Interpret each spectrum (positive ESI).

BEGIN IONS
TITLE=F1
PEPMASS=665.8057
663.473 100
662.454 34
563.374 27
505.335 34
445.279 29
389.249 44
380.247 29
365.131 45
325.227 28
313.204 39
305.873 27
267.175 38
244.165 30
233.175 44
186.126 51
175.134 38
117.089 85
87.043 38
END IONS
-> Likely inorganic or metal-containing ion. A better scan would help confirm this. Confidence 0.78. Observed at 9.9 min.

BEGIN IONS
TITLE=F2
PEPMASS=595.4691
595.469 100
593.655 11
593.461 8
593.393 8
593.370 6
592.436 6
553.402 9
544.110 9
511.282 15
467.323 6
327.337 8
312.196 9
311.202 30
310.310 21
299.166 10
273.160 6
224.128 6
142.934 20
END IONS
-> Tentative composition C39H63O4+. A better scan would help confirm this. Observed at 9.8 min.

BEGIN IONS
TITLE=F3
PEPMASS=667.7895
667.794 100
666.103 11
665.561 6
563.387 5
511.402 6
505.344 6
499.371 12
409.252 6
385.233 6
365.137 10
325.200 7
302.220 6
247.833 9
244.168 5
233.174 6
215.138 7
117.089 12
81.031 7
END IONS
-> Likely inorganic or metal-containing ion. A better scan would help confirm this. Confidence 0.77. Observed at 9.9 min.

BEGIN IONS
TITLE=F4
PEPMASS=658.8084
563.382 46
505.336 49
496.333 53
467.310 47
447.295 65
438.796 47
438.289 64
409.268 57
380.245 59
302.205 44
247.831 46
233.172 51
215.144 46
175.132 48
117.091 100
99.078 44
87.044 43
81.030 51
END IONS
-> Small ions: 117.091 C6H13O2+, 87.044 C4H7O2+. Observed at 10.0 min.

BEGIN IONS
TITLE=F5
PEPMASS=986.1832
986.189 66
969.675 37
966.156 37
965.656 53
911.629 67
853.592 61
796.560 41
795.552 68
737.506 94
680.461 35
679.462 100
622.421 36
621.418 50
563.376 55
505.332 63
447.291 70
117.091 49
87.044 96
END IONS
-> Small ions: 117.091 C6H13O2+, 87.044 C4H7O2+. Observed at 10.0 min.

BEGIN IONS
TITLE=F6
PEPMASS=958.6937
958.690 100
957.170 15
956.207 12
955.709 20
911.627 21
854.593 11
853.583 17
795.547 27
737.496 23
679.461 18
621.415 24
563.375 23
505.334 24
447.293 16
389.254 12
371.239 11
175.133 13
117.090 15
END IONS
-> No confident match or formula. Observed at 9.7 min.

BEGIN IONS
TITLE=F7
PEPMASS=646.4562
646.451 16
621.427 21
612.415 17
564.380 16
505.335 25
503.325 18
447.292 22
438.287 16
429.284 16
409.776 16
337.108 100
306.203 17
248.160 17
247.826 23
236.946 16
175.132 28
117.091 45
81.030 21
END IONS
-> Small ions: 117.091 C6H13O2+. Observed at 9.7 min.

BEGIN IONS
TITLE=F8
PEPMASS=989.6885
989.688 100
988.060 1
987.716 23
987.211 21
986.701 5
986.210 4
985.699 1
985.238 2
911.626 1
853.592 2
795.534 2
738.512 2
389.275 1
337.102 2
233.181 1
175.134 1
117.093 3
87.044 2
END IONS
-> Small ions: 87.044 C4H7O2+. Observed at 10.0 min.

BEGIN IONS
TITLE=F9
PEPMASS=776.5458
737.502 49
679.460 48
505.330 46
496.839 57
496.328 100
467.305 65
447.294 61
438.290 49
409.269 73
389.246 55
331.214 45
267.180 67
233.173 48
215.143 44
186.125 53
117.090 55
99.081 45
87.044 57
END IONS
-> Small ions: 99.081 C6H11O+, 87.044 C4H7O2+. Observed at 9.8 min.

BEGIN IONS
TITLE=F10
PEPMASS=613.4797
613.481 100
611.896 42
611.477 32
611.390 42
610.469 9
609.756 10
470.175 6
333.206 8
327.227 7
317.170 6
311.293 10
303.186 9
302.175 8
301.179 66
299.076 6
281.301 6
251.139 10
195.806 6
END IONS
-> Tentative composition C39H65O5+. A better scan would help confirm this. Observed at 9.8 min.

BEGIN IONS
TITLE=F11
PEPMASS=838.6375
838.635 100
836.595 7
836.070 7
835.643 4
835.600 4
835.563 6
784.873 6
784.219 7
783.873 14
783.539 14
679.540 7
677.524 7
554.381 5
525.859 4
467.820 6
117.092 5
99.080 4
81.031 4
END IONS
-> Composition C46H89NNaO10+; not identified further. Another ion of the same compound would help confirm this. Observed at 9.9 min.

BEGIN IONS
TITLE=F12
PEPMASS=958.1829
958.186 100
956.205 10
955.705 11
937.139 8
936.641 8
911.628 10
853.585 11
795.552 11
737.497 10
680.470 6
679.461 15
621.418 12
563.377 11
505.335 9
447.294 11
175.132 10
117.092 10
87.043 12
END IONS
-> Small ions: 117.092 C6H13O2+, 87.043 C4H7O2+. Observed at 9.8 min.

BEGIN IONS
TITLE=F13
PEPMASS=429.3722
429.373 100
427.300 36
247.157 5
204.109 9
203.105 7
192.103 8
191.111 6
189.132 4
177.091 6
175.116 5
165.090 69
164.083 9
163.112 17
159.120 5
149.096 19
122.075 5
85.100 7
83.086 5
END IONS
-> Composition C29H49O2+; not identified further. A better scan would help confirm this. Confidence 0.97. Observed at 9.7 min.
Peak formulas, by exact mass: m/z 429.373 precursor; m/z 203.105 C13H15O2+; m/z 177.091 C11H13O2+; m/z 165.090 C10H13O2+; m/z 164.083 C10H12O2+•; m/z 163.112 C11H15O+; m/z 149.096 C10H13O+; m/z 83.086 C6H11+

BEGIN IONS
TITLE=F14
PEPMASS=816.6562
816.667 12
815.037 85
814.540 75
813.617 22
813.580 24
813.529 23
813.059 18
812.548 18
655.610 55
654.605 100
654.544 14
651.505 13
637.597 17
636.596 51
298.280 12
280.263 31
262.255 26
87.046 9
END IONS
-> Composition C46H90NO10+; not identified further. A better scan would help confirm this. Observed at 9.9 min.

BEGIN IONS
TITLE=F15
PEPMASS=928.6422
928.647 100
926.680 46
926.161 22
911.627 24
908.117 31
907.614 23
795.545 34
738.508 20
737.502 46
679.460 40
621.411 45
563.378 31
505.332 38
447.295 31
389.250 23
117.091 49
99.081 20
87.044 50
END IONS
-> Small ions: 87.044 C4H7O2+. Observed at 9.6 min.

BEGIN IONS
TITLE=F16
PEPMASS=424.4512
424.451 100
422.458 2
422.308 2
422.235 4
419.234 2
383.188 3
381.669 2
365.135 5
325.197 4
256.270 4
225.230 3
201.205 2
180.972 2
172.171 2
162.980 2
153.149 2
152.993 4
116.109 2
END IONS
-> Tentative composition C28H58NO+. A better scan would help confirm this. Observed at 9.9 min.

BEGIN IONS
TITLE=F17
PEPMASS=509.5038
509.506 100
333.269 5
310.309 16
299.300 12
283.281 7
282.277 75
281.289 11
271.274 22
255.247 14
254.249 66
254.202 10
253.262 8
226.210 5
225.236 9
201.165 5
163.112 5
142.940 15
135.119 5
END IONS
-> Tentatively N-[2-(tetradecanoylamino)ethyl]hexadecanamide, CCCCCCCCCCCCCCCC(=O)NCCNC(=O)CCCCCCCCCCCCC or a related isomer (C32H64N2O2, [M+H]+). A better scan would help confirm this. Confidence 0.61. Observed at 9.7 min.
Ranked candidates for C32H64N2O2 [M+H]+: N-[2-(tetradecanoylamino)ethyl]hexadecanamide, CCCCCCCCCCCCCCCC(=O)NCCNC(=O)CCCCCCCCCCCCC 61%; not listed 39%
Peak formulas, by exact mass: m/z 509.506 precursor; m/z 310.309 C20H40NO+ (C12H25NO lost); m/z 282.277 C18H36NO+; m/z 271.274 C16H35N2O+; m/z 254.249 C16H32NO+; m/z 163.112 C11H15O+

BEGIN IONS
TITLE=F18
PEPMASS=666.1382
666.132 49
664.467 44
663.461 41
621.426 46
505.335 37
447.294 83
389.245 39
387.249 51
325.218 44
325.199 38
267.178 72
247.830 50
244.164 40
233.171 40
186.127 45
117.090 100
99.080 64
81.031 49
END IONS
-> Likely inorganic or metal-containing ion. A better scan would help confirm this. Confidence 0.78. Observed at 10.0 min.

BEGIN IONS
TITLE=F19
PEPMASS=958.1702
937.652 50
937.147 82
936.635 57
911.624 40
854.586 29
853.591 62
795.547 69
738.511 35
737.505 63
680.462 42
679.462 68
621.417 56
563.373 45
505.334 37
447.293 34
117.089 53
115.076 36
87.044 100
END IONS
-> Small ions: 115.076 C6H11O2+, 87.044 C4H7O2+. Observed at 9.9 min.

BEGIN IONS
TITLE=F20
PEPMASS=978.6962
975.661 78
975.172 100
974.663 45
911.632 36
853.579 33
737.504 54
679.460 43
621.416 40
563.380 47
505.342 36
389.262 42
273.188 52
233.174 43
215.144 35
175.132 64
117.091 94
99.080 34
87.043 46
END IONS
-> Small ions: 117.091 C6H13O2+, 87.043 C4H7O2+. Observed at 10.0 min.

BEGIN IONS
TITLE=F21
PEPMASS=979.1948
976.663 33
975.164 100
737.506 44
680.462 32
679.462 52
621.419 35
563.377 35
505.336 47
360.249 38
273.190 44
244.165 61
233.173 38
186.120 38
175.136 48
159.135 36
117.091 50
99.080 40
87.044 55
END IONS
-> Small ions: 117.091 C6H13O2+, 87.044 C4H7O2+. Observed at 10.0 min.

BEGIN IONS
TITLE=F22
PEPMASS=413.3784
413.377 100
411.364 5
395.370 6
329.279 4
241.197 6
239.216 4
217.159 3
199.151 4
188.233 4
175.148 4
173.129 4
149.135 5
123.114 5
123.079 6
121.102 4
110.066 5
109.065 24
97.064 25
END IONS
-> Tentative composition C29H49O+. Observed at 9.8 min.

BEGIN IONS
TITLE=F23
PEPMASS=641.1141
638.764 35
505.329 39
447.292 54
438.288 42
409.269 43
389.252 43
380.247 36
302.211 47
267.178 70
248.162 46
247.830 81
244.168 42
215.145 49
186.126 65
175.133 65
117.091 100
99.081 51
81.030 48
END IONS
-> Tentative composition C30H25O16+. A better scan would help confirm this. Much of the strong signal is not assigned to this ion. Observed at 9.8 min.

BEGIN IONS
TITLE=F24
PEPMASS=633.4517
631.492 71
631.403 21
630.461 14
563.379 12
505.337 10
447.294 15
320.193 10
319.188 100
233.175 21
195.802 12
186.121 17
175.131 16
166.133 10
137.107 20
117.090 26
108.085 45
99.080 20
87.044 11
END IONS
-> Small ions: 166.133 C9H16N3+, 137.107 C8H13N2+, 87.044 C4H7O2+. Observed at 9.8 min.

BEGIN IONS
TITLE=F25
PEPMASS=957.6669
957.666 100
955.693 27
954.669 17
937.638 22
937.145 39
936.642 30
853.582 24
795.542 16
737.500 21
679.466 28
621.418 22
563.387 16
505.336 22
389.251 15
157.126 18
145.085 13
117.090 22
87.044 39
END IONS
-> Small ions: 87.044 C4H7O2+. Observed at 9.9 min.

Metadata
Organism: Homo sapiens
MS platform: maXis
Sample metadata: material: feces
Title: Danone fermentation study
MassIVE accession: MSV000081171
